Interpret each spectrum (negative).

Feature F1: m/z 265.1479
265.1479; 1000 (C12H25O4S- (precursor)) | 96.9602; 305 (HO4S-) | 121.0295; 85 | 133.0093; 40 | 97.0320; 14 | 221.0231; 11 | 141.0176; 10 | 244.1767; 9 | 247.0239; 8 | 101.0014; 8 | 74.0920; 8 | 69.0775; 8
-> [M-H]- of C12H26O4S; a weak lead is Dodecyl sulfate, CCCCCCCCCCCCOS(=O)(=O)O or something close to it. This spectrum alone may not be enough to confirm it. Estimated probability 0.50. Elutes at 677 s. Collision energy 30.
Chance of each structure for C12H26O4S [M-H]-: Dodecyl sulfate, CCCCCCCCCCCCOS(=O)(=O)O 0.50 | none of these 0.50

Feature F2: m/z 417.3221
59.0137; 1000 (C2H3O2-) | 97.0273; 49 | 97.0327; 48 | 253.2167; 44 (C16H29O2-) | 294.9969; 41 | 316.8811; 38
-> Best ion formula, uncertain: C23H45O6-. Estimated probability 0.72. Elutes at 677 s. Collision energy 30.

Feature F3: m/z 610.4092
311.2952; 1000 (C20H39O2-) | 536.3745; 235 (C27H55NO7P-) | 97.0287; 149 (C5H5O2-) | 224.0689; 134 (C7H15NO5P-) | 505.0020; 92 | 59.0136; 88 (C2H3O2-) | 66.9873; 75
-> Probably LPC 20:0, C28H58NO7P, as [M+CH3COO]-. Estimated probability 0.82. Elutes at 678 s. Collision energy 30.

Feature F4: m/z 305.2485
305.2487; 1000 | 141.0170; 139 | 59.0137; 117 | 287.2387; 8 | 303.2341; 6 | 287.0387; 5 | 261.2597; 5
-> Ion formula C20H33O2-; adduct and structure open. Elutes at 679 s. Collision energy 30.

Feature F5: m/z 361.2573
105.0172; 1000 | 255.2330; 656 (C16H31O2-) | 279.2328; 448 (C18H31O2-) | 104.0208; 83 | 59.0137; 63 (C2H3O2-) | 256.2359; 56
-> Best ion formula, uncertain: C19H37O6-. Another ion of the same compound would help confirm this. Estimated probability 0.89. Elutes at 680 s. Collision energy 30.

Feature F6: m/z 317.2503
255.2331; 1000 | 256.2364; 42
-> Best ion formula, uncertain: C18H35O4-. What was isolated is the M+2 isotope of that ion. Estimated probability 0.66. Elutes at 680 s. Collision energy 30.

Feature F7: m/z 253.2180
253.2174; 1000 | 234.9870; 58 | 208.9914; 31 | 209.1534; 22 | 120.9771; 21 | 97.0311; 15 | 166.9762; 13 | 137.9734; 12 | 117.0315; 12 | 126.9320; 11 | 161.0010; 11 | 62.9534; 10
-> Ion formula C16H29O2-; adduct and structure open. Elutes at 687 s. Collision energy 30.

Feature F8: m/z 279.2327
279.2328; 1000 (C18H31O2- (precursor)) | 59.0137; 8 (C2H3O2-) | 261.2232; 7 (C18H29O-)
-> Probably FA 18:2, C18H32O2, as [M-H]-. Estimated probability 0.81. Elutes at 690 s. Collision energy 30.

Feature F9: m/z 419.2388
255.2331; 1000 (C16H31O2-) | 337.2361; 574 | 59.0137; 371 (C2H3O2-) | 141.0170; 264 | 281.2484; 72 | 71.9757; 49 | 97.0312; 24
-> Tentatively the lipid FA 20:3 (C20H34O2, [M+CF3COO]-). Another ion of the same compound would help confirm this. Estimated probability 0.58. Elutes at 693 s. Collision energy 30.

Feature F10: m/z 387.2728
281.2486; 1000 (C18H33O2-) | 105.0172; 970 | 305.2486; 795 (C20H33O2-) | 59.0137; 112 (C2H3O2-) | 104.0209; 96 | 282.2522; 90 | 255.2329; 51 (C16H31O2-) | 141.0171; 37 | 131.0168; 20
-> Best ion formula, uncertain: C21H39O6-. Another ion of the same compound would help confirm this. Estimated probability 0.67. Elutes at 693 s. Collision energy 30.

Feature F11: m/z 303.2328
303.2330; 1000 (C20H31O2- (precursor)) | 259.2427; 147 (C19H31-) | 59.0136; 76 (C2H3O2-) | 97.0286; 32 (C5H5O2-) | 277.9937; 27
-> C20H31O2-; most likely C20H32O2 as [M-H]-. No structure assigned. Class: Fatty Acyls. Estimated probability 0.94. Elutes at 699 s. Collision energy 30.

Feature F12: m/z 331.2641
331.2643; 1000 (C22H35O2- (precursor)) | 269.2490; 44 | 287.2754; 36 (C21H35-) | 59.0138; 35 (C2H3O2-) | 313.2536; 11 (C22H33O-) | 97.0320; 8 | 83.0502; 7 (C5H7O-) | 233.2283; 7 (C17H29-) | 284.9254; 7 | 189.9428; 6 | 156.9924; 5
-> Ion formula C22H35O2-; adduct and structure open. Class: Fatty Acyls. Estimated probability 1.00. Elutes at 699 s. Collision energy 30.

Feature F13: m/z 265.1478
265.1479; 1000 (C12H25O4S- (precursor)) | 96.9601; 354 (HO4S-) | 97.0283; 44 (C5H5O2-) | 121.0290; 39 | 133.0092; 29 | 201.7958; 12 | 201.7704; 10 | 79.9574; 8
-> Likely Dodecyl sulfate, CCCCCCCCCCCCOS(=O)(=O)O or a close isomer (C12H26O4S, [M-H]-). Estimated probability 0.74. Elutes at 700 s. Collision energy 30.
Chance of each structure for C12H26O4S [M-H]-: Dodecyl sulfate, CCCCCCCCCCCCOS(=O)(=O)O 0.74 | none of these 0.26

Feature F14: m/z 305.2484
305.2486; 1000 (C20H33O2- (precursor)) | 59.0137; 76 (C2H3O2-) | 141.0170; 35 | 261.2593; 25 (C19H33-) | 72.9999; 18 | 287.2380; 11 (C20H31O-) | 233.2274; 10 (C17H29-) | 97.0300; 7 (C5H5O2-)
-> Tentatively the lipid FA 20:3 (C20H34O2, [M-H]-). Estimated probability 0.54. Elutes at 702 s. Collision energy 30.

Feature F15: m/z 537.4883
281.2486; 1000 (C18H33O2-) | 255.2342; 519 (C16H31O2-) | 71.9344; 395 | 97.0334; 160 | 97.0276; 147 | 71.9388; 138 | 265.0984; 94 | 122.1332; 90
-> Best ion formula, uncertain: C34H65O4-. A better scan would help confirm this. Estimated probability 0.79. Elutes at 704 s. Collision energy 30.

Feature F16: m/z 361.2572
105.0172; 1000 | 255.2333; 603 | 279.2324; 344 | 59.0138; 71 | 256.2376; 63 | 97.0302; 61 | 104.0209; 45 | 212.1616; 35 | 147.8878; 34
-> Fragments with one fitting formula: 97.0302 C5H5O2-, 59.0138 C2H3O2-. No confident formula. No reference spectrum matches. Elutes at 704 s. Collision energy 30.

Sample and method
Source: Mus musculus
MS platform: Thermo Q Exactive Plus Orbitrap
Time: 48 hours after transfection
Material: Neuro2A cells
Strain: N2A Piezo1 knockout cell line
Method: negative ionization, reversed phase lipidomics
Sample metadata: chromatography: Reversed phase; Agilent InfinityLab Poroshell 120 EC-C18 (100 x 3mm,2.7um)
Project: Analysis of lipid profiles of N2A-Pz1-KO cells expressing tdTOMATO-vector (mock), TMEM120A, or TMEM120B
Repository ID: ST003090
